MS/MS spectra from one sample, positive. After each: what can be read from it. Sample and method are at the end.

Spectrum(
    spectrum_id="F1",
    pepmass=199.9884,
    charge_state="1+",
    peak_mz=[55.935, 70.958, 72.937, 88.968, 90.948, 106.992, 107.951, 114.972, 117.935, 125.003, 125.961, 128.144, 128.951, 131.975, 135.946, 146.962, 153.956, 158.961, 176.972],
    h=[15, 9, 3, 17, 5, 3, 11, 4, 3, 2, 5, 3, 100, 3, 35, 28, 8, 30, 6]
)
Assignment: Reads as inorganic or metal-containing ion. (p = 0.80). Retention time: 278 s.

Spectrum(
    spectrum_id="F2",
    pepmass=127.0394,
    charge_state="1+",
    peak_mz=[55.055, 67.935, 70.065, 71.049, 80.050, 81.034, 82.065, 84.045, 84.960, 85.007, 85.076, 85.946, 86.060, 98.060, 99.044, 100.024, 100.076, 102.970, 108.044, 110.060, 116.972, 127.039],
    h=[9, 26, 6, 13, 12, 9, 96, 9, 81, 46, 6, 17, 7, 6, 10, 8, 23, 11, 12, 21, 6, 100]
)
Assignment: Best ion formula, uncertain: C6H7O3+. This ion alone may not settle the call. Some main peaks are unassigned, so the spectrum may be mixed. Retention time: 279 s.

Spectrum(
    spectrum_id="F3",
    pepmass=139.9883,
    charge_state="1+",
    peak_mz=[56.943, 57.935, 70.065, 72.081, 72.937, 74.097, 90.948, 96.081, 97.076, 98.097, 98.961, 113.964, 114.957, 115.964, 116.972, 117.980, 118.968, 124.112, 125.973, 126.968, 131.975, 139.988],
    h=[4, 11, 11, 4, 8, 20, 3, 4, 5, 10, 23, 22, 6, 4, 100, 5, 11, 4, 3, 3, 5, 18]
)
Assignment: Reads as inorganic or metal-containing ion. (p = 0.80). Retention time: 279 s.

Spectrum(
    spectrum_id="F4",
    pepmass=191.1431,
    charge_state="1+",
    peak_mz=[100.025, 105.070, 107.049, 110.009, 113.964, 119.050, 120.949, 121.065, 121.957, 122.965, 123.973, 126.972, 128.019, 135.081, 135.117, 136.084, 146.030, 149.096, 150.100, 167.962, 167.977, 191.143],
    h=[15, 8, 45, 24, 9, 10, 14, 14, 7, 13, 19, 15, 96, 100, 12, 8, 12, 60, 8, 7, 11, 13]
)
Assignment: The ion is C13H19O+. This scan alone may not settle the call. (p = 0.98). Retention time: 277 s.

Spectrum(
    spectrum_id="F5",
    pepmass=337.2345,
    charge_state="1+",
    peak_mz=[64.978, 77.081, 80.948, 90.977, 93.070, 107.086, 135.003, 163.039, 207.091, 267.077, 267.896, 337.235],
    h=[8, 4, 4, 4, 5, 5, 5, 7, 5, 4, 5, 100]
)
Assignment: Best ion formula, uncertain: C18H34NaO4+. This scan alone may not settle the call. Retention time: 278 s.

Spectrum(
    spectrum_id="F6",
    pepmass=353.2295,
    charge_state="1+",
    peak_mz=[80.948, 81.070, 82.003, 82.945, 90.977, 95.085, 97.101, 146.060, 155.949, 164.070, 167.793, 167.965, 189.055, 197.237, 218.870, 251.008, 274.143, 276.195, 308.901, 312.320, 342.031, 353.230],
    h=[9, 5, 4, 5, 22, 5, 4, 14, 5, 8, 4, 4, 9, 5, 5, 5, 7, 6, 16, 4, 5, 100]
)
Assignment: Best ion formula, uncertain: C18H34NaO5+. This scan alone may not settle the call. Retention time: 277 s.

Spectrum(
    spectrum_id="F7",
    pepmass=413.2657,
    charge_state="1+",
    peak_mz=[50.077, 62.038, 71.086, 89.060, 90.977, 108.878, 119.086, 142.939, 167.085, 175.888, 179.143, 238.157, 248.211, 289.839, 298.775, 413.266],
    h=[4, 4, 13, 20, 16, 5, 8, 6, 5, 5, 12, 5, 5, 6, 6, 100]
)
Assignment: Tentatively 7alpha-hydroxy-3-oxo-5beta-cholan-24-oate, CC(CCC(=O)O)C1CCC2C3C(O)CC4CC(=O)CCC4(C)C3CCC12C or a related isomer (C24H38O4, [M+Na]+). This scan alone may not settle the call. (p = 0.53). Retention time: 280 s.
Structure candidates for C24H38O4 [M+Na]+, most likely first: 7alpha-hydroxy-3-oxo-5beta-cholan-24-oate, CC(CCC(=O)O)C1CCC2C3C(O)CC4CC(=O)CCC4(C)C3CCC12C: 0.19; CC(CCC(=O)O)C1CCC2C3CC(=O)C4CC(O)CCC4(C)C3CCC12C: 0.12; Apocholic acid, CC(CCC(=O)O)C1CCC2=C3CCC4CC(O)CCC4(C)C3CC(O)C21C: 0.10; 3beta-Hydroxy-11-oxo-5beta-cholan-24-oic Acid, CC(CCC(=O)O)C1CCC2C3CCC4CC(O)CCC4(C)C3C(=O)CC12C: 0.05; none of these: 0.54

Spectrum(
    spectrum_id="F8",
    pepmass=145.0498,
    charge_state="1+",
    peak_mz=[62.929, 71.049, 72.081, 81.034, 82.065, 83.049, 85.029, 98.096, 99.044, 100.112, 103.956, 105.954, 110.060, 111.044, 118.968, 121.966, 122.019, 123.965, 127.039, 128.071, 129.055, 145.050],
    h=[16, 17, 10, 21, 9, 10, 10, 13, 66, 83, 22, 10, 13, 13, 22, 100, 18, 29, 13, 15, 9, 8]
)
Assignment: The ion is C6H9O4+. Some main peaks are unassigned, so the spectrum may be mixed. Retention time: 280 s.

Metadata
Organism: Homo sapiens
MS platform: Q Exactive
Study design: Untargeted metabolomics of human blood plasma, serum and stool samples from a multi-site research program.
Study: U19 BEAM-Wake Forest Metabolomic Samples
Keywords: Serum, Plasma, Fecal
